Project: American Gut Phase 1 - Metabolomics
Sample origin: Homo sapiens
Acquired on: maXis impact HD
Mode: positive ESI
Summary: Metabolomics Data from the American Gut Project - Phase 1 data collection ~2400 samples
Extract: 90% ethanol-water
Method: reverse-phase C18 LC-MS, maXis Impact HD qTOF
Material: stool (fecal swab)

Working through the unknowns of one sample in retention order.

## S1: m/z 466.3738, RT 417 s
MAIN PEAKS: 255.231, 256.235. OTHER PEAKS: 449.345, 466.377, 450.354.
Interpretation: Tentatively CCCCCCCCCCCCCC(=O)OCCOCCOCCOCCOCCO or a related isomer (C24H48O7, [M+NH4]+). Class: Fatty Acyls. Estimated probability 0.67.
Fragment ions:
- 466.377 C24H52NO7+ (precursor)
- 449.345 C24H49O7+
- 255.231 C16H31O2+
Ranked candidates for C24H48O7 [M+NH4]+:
- 0.67 CCCCCCCCCCCCCC(=O)OCCOCCOCCOCCOCCO
- 0.33 something else

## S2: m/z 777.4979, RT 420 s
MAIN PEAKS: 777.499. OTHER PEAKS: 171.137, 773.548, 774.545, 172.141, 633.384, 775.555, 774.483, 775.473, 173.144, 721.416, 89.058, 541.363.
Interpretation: Tentative composition C38H74NaO14+.

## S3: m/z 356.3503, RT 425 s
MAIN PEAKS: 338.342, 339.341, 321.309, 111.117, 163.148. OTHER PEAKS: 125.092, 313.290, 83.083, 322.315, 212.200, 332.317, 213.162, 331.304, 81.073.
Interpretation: Tentative composition C22H46NO2+. Estimated probability 0.63.
Fragment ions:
- 338.342 C22H44NO+
- 212.200 C13H26NO+
- 163.148 C12H19+
- 111.117 C8H15+

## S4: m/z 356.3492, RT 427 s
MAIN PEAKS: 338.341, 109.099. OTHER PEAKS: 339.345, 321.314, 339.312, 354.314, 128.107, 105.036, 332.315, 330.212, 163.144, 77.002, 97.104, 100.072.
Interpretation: Formula: undetermined. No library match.

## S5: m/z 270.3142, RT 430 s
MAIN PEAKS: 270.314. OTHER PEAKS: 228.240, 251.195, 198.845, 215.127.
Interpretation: Tentative composition C18H40N+. A better scan would help confirm this.

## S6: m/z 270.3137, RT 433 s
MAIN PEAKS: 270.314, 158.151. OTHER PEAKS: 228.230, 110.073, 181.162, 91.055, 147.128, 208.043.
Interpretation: Ion formula C18H40N+; adduct and structure open. A better scan would help confirm this.

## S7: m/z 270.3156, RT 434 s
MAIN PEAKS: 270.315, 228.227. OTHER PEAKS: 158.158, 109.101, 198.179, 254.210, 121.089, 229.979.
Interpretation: Tentative composition C18H40N+.

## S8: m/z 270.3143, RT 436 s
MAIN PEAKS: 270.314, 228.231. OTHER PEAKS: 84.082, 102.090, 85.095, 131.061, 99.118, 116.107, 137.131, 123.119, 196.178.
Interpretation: Ion formula C18H40N+; adduct and structure open. A better scan would help confirm this.

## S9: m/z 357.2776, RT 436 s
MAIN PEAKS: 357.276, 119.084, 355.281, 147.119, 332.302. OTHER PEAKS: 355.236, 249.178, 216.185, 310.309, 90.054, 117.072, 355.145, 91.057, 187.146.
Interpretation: Tentative composition C24H37O2+. A better scan would help confirm this. Much of the strong signal is not assigned to this ion.

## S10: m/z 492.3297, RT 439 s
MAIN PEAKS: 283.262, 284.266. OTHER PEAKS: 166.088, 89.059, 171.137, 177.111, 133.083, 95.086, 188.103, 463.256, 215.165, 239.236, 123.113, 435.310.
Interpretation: Tentative composition C28H46NO6+. A better scan would help confirm this. Estimated probability 0.77.
Fragment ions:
- 283.262 C18H35O2+
- 171.137 C10H19O2+
- 95.086 C7H11+

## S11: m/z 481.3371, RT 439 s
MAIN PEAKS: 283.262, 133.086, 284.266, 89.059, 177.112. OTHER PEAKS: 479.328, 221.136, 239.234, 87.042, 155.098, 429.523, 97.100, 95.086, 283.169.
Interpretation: Small ions: 133.086 C6H13O3+, 89.059 C4H9O2+. Commonly read as 133.086 (polyethylene glycol unit), 89.059 (polyethylene glycol unit), though other structures fit. Formula: undetermined. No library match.

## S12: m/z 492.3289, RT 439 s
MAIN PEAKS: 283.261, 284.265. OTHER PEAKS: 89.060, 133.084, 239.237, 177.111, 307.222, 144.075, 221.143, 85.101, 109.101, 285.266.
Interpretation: Tentative composition C28H46NO6+. A better scan would help confirm this. Estimated probability 0.73.
Fragment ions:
- 283.261 C18H35O2+
- 239.237 C16H31O+

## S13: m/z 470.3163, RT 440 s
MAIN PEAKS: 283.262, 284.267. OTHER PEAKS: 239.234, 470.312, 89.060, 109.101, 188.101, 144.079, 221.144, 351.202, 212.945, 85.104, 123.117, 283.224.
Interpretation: Small ions: 109.101 C8H13+, 89.060 C4H9O2+. Formula: undetermined. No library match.

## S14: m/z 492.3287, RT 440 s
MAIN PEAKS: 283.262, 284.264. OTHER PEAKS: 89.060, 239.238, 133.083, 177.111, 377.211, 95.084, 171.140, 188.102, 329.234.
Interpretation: Tentative composition C28H46NO6+. A better scan would help confirm this. Estimated probability 0.75.
Fragment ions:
- 283.262 C18H35O2+

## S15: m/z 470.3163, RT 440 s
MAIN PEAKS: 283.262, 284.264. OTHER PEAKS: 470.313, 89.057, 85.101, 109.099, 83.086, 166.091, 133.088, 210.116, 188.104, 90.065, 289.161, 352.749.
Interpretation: Small ions: 85.101 C6H13+, 83.086 C6H11+. Formula: undetermined. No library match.

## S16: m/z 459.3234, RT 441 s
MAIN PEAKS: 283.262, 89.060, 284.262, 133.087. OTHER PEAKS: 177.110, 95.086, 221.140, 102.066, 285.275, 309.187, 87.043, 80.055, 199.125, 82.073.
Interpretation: Small ions: 95.086 C7H11+, 89.060 C4H9O2+. Commonly read as 89.060 (polyethylene glycol unit), though other structures fit. Formula: undetermined. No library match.

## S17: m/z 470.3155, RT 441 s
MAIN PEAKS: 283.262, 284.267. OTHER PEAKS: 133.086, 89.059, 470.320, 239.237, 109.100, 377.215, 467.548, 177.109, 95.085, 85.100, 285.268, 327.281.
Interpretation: Small ions: 133.086 C6H13O3+, 89.059 C4H9O2+. Formula: undetermined. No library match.

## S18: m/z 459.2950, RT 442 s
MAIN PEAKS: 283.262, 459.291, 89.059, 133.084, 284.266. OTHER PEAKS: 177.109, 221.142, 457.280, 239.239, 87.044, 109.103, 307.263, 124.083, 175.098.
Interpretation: Mass differences fit C6H8O6 to 283.262. Small ions: 89.059 C4H9O2+. Commonly read as 89.059 (polyethylene glycol unit), though other structures fit. Formula: undetermined. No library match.

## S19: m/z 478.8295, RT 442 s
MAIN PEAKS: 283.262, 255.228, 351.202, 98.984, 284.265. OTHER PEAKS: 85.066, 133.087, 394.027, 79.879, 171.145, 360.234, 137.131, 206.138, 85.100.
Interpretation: Small ions: 137.131 C10H17+, 85.100 C6H13+. Formula: undetermined. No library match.

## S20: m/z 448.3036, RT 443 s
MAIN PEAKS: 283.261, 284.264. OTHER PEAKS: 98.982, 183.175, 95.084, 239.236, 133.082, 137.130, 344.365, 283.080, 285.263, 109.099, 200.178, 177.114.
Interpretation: Ion formula C26H42NO5+; adduct and structure open. A better scan would help confirm this. Estimated probability 0.91.
Fragment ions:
- 283.261 C18H35O2+
- 239.236 C16H31O+
- 183.175 C12H23O+

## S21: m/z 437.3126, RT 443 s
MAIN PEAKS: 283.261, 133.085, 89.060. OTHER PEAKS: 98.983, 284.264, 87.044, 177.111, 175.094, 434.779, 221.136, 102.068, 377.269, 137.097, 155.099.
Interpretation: Tentative composition C22H45O8+. A better scan would help confirm this. Estimated probability 0.74.
Fragment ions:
- 283.261 C18H35O2+
- 177.111 C8H17O4+
- 137.097 C9H13O+
- 133.085 C6H13O3+
- 89.060 C4H9O2+
- 87.044 C4H7O2+

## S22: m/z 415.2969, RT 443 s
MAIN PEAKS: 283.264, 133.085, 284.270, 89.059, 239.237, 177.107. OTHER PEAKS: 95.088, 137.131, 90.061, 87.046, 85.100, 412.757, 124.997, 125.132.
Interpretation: Small ions: 125.132 C9H17+, 89.059 C4H9O2+, 85.100 C6H13+. Commonly read as 89.059 (polyethylene glycol unit), though other structures fit. Formula: undetermined. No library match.

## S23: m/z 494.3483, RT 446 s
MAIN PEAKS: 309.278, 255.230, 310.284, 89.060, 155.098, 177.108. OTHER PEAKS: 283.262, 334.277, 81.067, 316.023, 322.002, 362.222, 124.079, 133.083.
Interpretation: Tentative composition C28H48NO6+. A better scan would help confirm this. Estimated probability 0.78.
Fragment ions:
- 309.278 C20H37O2+
- 283.262 C18H35O2+

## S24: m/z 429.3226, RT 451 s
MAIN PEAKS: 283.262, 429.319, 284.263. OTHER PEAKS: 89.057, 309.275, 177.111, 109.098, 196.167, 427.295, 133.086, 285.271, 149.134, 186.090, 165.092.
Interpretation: Tentative composition C24H45O6+. A better scan would help confirm this. Estimated probability 0.83.
Fragment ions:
- 429.319 C24H45O6+ (precursor)
- 283.262 C18H35O2+
- 165.092 C10H13O2+

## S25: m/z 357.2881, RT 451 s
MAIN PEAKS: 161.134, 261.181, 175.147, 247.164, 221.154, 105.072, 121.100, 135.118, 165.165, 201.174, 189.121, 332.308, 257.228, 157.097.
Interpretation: Formula: undetermined. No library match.

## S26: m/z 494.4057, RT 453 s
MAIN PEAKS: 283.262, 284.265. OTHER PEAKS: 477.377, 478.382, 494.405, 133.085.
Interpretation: Ion formula C26H56NO7+; adduct and structure open. Much of the strong signal is not assigned to this ion.

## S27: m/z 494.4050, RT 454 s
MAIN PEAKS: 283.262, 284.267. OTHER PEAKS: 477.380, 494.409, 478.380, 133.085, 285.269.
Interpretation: Ion formula C26H56NO7+; adduct and structure open. Much of the strong signal is not assigned to this ion.

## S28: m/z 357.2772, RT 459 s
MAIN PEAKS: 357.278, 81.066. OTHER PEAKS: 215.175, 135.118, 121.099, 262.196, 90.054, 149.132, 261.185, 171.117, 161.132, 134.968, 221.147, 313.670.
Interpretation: Tentative composition C24H37O2+. A better scan would help confirm this.

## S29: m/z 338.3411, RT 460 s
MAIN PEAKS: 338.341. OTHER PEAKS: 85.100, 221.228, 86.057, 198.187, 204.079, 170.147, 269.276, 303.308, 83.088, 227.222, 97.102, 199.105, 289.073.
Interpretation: Ion formula C22H44NO+; adduct and structure open. A better scan would help confirm this.
